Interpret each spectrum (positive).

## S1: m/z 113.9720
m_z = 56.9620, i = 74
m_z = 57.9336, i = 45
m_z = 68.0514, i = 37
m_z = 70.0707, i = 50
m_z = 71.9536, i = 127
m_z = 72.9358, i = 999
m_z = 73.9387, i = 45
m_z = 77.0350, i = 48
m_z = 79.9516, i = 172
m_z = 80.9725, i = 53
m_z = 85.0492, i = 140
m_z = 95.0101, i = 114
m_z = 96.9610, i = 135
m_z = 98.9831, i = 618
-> Reads as inorganic or metal-containing ion. tR 12.8 min.

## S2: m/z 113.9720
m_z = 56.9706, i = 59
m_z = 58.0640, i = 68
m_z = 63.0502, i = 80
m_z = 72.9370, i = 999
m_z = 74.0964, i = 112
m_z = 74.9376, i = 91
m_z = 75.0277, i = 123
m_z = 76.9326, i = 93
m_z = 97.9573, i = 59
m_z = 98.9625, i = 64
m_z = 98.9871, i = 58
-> Reads as inorganic or metal-containing ion. This scan alone may not settle the call. tR 12.8 min.

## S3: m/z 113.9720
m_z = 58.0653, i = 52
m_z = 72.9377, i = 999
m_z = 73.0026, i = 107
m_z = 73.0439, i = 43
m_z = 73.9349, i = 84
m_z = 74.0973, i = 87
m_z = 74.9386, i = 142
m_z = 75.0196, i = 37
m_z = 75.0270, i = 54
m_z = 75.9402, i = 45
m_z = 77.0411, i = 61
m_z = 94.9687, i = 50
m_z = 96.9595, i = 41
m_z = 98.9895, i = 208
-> Reads as inorganic or metal-containing ion. tR 12.7 min.

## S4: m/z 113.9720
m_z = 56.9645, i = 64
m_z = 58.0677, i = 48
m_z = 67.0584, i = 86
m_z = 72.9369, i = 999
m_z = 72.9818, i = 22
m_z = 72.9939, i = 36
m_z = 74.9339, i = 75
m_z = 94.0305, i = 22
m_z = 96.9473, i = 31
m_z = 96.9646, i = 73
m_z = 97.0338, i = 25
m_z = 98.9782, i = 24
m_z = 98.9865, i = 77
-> Reads as inorganic or metal-containing ion. tR 12.8 min.

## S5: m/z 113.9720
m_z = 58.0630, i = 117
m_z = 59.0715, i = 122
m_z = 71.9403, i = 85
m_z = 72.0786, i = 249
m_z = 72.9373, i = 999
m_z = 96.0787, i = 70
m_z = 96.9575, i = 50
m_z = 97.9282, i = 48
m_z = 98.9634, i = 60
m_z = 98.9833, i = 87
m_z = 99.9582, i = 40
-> Reads as inorganic or metal-containing ion. tR 12.7 min.

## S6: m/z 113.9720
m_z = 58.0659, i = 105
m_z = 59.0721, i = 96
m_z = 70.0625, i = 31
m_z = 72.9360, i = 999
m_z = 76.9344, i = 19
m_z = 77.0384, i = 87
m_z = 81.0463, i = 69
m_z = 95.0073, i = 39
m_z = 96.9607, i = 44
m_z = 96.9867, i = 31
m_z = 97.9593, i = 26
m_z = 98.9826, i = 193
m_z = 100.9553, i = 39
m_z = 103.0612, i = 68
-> Reads as inorganic or metal-containing ion. tR 12.7 min.

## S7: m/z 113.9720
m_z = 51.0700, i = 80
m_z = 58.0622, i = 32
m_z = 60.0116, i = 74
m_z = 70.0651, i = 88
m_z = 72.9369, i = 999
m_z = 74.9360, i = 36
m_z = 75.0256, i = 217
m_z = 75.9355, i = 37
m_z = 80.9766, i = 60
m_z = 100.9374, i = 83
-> Reads as inorganic or metal-containing ion. This scan alone may not settle the call. tR 12.7 min.

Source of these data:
Organism or sample type: Camellia sinensis
Material: green tea
Dataset: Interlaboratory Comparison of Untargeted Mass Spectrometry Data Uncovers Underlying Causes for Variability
